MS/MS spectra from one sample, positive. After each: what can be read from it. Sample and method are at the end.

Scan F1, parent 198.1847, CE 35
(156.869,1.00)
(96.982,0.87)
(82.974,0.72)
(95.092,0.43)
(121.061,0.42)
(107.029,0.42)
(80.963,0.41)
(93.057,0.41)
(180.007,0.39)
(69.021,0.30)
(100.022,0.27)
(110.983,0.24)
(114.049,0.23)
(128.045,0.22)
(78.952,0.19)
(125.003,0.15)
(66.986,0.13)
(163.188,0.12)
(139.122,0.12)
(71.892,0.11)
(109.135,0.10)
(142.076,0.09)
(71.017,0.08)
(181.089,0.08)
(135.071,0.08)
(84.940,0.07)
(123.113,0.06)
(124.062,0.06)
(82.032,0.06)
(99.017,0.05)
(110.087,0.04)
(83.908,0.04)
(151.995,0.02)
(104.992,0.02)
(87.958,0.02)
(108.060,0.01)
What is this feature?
Best ion formula, uncertain: C12H24NO+. A better scan would help confirm this. Much of the strong signal is not assigned to this ion. Observed at 480 s.

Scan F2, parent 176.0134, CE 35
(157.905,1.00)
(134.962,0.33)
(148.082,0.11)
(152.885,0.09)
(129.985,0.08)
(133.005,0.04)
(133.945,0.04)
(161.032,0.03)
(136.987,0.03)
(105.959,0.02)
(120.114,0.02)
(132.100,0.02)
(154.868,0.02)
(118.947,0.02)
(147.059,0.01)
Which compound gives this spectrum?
Likely inorganic or metal-containing ion. Observed at 481 s.

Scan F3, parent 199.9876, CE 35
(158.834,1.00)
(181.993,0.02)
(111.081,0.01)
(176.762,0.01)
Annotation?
Likely inorganic or metal-containing ion. A better scan would help confirm this. Observed at 484 s.

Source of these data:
Listed for the study as a whole: Petroselinum crispum, blank sample
Instrument: LTQ-FT (Thermo Fisher Scientific)
This injection: treatment: cultivation shelf grown; tissue: shoot; organism: Petroselinum crispum
Dataset: LC-MS analysis of parsley
